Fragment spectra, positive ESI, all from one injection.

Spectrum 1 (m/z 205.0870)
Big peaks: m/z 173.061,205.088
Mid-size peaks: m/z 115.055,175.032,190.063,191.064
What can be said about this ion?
Probably not a sample metabolite as such: calcium adduct ion, CaC9H18ONa+. RT 3.6 min.

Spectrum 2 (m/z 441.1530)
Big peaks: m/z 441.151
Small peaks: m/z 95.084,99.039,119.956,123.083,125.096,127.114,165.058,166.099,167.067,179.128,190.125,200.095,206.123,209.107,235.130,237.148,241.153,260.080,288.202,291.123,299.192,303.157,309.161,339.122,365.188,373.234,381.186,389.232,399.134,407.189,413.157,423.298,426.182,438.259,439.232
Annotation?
Best ion formula, uncertain: C22H26NaO8+. This scan alone may not settle the call. RT 3.6 min.

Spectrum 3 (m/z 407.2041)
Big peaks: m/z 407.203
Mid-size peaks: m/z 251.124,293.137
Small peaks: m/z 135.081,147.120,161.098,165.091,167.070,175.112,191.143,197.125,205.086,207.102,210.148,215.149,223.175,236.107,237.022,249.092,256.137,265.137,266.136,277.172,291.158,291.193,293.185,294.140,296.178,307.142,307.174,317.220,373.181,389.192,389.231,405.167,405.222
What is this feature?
Best ion formula, uncertain: C22H31O7+. This scan alone may not settle the call. RT 3.7 min.

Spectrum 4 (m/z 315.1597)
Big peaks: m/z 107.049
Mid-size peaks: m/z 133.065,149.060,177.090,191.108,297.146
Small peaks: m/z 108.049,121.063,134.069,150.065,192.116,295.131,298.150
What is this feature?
Likely Platyphyllonol, O=C(CCc1ccc(O)cc1)CC(O)CCc1ccc(O)cc1 or a close isomer (C19H22O4, [M+H]+). Likely class: Diarylheptanoids. RT 3.7 min.
Chance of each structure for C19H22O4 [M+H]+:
  0.35 Platyphyllonol, O=C(CCc1ccc(O)cc1)CC(O)CCc1ccc(O)cc1
  0.65 something else
Fragment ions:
  107.049 C7H7O+
  133.065 C9H9O+
  149.060 C9H9O2+
  177.090 C11H13O2+

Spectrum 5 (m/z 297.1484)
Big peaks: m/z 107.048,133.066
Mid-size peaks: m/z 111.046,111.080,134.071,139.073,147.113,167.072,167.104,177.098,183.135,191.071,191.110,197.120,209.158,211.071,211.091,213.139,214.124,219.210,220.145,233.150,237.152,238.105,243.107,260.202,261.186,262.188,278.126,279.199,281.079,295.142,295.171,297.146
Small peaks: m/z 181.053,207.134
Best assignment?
Best ion formula, uncertain: C19H21O3+. This scan alone may not settle the call. Much of the strong signal is not assigned to this ion. RT 3.7 min.

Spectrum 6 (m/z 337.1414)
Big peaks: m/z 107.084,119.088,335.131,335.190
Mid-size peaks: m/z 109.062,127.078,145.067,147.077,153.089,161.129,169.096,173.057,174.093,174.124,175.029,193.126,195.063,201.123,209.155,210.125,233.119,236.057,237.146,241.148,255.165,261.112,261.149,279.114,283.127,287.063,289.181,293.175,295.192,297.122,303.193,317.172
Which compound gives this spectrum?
The ion is C19H22NaO4+. This ion alone may not settle the call. RT 3.7 min.

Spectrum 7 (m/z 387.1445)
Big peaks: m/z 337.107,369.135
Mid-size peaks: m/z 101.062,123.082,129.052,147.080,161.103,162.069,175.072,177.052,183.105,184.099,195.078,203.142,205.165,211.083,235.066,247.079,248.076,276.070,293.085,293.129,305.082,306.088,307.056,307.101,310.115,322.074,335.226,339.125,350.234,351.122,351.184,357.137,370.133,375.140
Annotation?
Best ion formula, uncertain: C21H23O7+. This scan alone may not settle the call. Much of the strong signal is not assigned to this ion. RT 3.7 min.

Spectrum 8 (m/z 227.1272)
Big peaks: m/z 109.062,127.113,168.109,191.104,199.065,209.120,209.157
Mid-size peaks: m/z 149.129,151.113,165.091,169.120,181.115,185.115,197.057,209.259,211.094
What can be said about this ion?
The ion is C12H19O4+. This scan alone may not settle the call. Much of the strong signal is not assigned to this ion. RT 3.7 min.

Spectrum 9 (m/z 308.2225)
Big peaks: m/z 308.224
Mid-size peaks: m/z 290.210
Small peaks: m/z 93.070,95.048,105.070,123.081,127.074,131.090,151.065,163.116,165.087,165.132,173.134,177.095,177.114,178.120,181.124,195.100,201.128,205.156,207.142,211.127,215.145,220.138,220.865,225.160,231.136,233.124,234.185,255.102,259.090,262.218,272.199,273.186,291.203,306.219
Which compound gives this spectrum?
Ion C18H30NO3+, likely [M+H]+ of C18H29NO3; structure open. RT 3.7 min.

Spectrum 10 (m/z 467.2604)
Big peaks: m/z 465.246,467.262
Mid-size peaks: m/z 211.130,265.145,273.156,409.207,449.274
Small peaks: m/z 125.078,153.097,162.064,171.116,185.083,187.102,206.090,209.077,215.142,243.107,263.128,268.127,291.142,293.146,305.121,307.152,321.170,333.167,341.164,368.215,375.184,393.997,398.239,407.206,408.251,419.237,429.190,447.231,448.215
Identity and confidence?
Small ions: 171.116 C13H15+. RT 3.7 min.

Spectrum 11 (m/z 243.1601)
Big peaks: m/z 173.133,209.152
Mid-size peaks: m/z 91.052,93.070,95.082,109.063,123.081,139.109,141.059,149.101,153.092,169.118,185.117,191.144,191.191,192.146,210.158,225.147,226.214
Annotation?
Best ion formula, uncertain: C13H23O4+. This scan alone may not settle the call. RT 3.7 min.

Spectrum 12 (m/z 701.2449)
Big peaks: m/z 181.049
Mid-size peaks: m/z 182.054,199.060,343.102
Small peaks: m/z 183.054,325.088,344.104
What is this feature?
Best ion formula, uncertain: C35H41O15+. RT 3.7 min.
Fragment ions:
  181.049 C9H9O4+
  199.060 C9H11O5+
  343.102 C15H19O9+

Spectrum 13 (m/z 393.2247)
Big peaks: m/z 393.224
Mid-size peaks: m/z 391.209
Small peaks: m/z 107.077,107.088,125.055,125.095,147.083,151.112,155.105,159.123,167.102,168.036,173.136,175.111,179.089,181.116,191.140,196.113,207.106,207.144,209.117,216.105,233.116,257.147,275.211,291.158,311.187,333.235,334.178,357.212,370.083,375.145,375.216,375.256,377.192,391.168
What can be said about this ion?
Best ion formula, uncertain: C20H34NaO6+. This scan alone may not settle the call. RT 3.7 min.

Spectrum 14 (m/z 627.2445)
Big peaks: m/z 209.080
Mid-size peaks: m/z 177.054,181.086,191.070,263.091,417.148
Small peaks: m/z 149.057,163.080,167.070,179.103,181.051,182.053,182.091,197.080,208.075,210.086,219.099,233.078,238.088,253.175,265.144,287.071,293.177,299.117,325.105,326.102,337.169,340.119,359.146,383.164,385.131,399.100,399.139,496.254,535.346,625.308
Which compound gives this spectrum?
Best ion formula, uncertain: C31H40NaO12+. This scan alone may not settle the call. RT 3.8 min.
Fragment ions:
  149.057 C7H10NaO2+
  167.070 C9H11O3+
  177.054 C10H9O3+
  181.086 C10H13O3+
  191.070 C11H11O3+
  197.080 C10H13O4+
  209.080 C11H13O4+
  219.099 C11H16NaO3+
  233.078 C11H14NaO4+
  263.091 C14H15O5+
  265.144 C15H21O4+
  293.177 C17H25O4+
  417.148 C20H26NaO8+

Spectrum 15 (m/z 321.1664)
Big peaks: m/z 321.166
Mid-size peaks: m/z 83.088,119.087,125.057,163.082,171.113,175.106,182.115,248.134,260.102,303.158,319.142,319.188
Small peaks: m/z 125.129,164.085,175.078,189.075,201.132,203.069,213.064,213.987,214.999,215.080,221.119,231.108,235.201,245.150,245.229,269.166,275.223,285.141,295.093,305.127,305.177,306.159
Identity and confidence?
Best ion formula, uncertain: C16H26NaO5+. This ion alone may not settle the call. RT 3.8 min.

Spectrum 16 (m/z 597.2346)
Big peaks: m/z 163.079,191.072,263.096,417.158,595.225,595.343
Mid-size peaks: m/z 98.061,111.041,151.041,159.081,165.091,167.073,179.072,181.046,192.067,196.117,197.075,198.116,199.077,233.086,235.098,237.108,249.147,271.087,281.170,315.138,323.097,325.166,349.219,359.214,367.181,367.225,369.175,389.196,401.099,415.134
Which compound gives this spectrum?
Best ion formula, uncertain: C32H37O11+. This scan alone may not settle the call. Much of the strong signal is not assigned to this ion. RT 3.9 min.

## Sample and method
Instrument: maXis
This injection: run type: blank
Data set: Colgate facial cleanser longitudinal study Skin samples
